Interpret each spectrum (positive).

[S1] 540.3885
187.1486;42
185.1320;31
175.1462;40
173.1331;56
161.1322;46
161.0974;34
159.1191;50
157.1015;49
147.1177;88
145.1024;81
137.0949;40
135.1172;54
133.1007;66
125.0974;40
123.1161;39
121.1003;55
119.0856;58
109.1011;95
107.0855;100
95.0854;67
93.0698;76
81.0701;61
Likely formula C30H50O7 ([M+NH4]+, ion C30H54NO7+). tR 6.3 min.

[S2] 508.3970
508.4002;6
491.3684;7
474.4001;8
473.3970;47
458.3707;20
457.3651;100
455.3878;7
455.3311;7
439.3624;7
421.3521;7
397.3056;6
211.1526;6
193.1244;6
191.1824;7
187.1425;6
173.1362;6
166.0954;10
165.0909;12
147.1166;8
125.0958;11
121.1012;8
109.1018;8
Ion formula probably C30H54NO5+. A better scan would help confirm this. tR 6.1 min.

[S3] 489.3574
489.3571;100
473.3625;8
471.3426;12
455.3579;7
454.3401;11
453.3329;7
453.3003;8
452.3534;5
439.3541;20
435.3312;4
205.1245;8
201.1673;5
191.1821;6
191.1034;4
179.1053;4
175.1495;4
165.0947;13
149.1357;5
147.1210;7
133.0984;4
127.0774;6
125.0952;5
The ion is C30H49O5+. tR 6.3 min.

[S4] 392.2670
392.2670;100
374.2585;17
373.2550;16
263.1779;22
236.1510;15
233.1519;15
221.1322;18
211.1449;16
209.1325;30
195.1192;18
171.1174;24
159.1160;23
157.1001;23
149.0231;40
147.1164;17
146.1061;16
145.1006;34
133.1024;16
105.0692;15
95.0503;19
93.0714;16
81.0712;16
Small ions: 171.1174 C13H15+, 145.1006 C11H13+, 105.0692 C8H9+. tR 6.1 min.

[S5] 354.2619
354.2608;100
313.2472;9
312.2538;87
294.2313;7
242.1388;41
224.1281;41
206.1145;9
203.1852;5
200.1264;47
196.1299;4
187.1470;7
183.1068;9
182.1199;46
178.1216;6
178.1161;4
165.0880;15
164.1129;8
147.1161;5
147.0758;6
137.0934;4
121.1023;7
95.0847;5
Small ions: 147.0758 C5H11N2O3+. tR 6.1 min.

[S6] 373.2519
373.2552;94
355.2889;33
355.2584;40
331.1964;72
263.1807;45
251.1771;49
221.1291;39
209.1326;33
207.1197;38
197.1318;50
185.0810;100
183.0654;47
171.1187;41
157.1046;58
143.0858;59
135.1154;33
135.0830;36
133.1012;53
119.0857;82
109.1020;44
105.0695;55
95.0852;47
Small ions: 143.0858 C11H11+, 119.0857 C9H11+, 105.0695 C8H9+, 95.0852 C7H11+. tR 6.0 min.

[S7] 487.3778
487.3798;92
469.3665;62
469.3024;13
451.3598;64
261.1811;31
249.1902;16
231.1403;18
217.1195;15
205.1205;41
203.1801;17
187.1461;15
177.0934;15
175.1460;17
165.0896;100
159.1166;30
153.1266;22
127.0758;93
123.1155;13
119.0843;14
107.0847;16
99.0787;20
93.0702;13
Mass differences fit H2O to 469.3665. The ion is C31H51O4+. tR 6.4 min.

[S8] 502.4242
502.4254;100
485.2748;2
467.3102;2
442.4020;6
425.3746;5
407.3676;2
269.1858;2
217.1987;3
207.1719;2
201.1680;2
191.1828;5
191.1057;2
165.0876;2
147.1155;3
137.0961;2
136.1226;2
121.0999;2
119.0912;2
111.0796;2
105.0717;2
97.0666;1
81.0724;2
Mass differences fit C2H4O2 to 442.4020. Small ions: 137.0961 C9H13O+. tR 5.8 min.

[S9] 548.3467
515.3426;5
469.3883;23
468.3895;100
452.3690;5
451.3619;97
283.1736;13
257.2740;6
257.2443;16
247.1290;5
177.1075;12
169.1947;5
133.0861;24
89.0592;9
Mass differences fit SO3 to 468.3895. Ion formula probably C24H54NO10S+. tR 5.8 min.

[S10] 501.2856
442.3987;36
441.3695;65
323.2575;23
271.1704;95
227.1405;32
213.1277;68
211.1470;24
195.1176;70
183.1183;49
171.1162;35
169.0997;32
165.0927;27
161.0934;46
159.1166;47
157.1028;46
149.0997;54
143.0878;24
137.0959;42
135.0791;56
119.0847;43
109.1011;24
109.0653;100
Small ions: 171.1162 C13H15+, 137.0959 C9H13O+, 109.1011 C8H13+, 109.0653 C7H9O+. tR 6.3 min.

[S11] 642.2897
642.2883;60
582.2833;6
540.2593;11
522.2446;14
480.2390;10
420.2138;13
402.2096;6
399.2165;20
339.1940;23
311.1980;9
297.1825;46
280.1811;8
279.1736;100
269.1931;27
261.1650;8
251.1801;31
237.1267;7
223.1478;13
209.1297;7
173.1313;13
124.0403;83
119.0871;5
Tentatively C=C1C(OC(C)=O)CC(OC(=O)c2cccnc2)C(C)(C)C=CC(C)C(=O)C2(OC(C)=O)CC(C)C(OC(C)=O)C2C1OC(C)=O or a related isomer (C34H43NO11, [M+H]+). Class: Prenol lipids. tR 6.0 min.
Possible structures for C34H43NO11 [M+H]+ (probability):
  27% C=C1C(OC(C)=O)CC(OC(=O)c2cccnc2)C(C)(C)C=CC(C)C(=O)C2(OC(C)=O)CC(C)C(OC(C)=O)C2C1OC(C)=O
  7% C=C1CC(OC(C)=O)C(OC(=O)c2cccnc2)C(C)(C)C=CC(C)C(=O)C2(OC(C)=O)CC(C)C(OC(C)=O)C2C1OC(C)=O
  66% other

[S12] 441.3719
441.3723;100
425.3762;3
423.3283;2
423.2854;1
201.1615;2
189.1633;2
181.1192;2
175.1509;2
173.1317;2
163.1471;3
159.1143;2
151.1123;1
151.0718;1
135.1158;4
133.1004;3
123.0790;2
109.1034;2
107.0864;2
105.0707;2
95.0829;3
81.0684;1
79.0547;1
The ion is C30H49O2+. tR 6.2 min.

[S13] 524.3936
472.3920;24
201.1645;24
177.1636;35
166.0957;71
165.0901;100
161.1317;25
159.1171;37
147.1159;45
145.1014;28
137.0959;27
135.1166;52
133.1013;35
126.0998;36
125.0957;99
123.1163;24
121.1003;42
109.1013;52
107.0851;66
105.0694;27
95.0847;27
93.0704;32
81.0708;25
Ion formula probably C30H54NO6+. tR 6.4 min.

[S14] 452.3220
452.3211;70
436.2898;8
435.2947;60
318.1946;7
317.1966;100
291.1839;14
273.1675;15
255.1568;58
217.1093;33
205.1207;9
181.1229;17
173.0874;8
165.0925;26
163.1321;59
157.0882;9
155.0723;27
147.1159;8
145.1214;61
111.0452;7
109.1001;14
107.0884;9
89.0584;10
Mass differences fit NH3 to 435.2947. tR 6.3 min.

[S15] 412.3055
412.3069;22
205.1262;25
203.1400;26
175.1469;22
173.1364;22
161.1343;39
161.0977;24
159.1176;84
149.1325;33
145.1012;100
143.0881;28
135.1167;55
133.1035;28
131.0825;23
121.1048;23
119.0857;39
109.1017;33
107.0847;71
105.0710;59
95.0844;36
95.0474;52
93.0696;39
Small ions: 145.1012 C11H13+, 119.0857 C9H11+, 109.1017 C8H13+, 93.0696 C7H9+. tR 6.2 min.

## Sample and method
Source given for the study: eudicotyledons
Mass spectrometer: Maxis II q-TOF
Preparation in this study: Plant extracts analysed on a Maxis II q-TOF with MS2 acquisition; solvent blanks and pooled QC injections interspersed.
Study: Various plant parts
Accession: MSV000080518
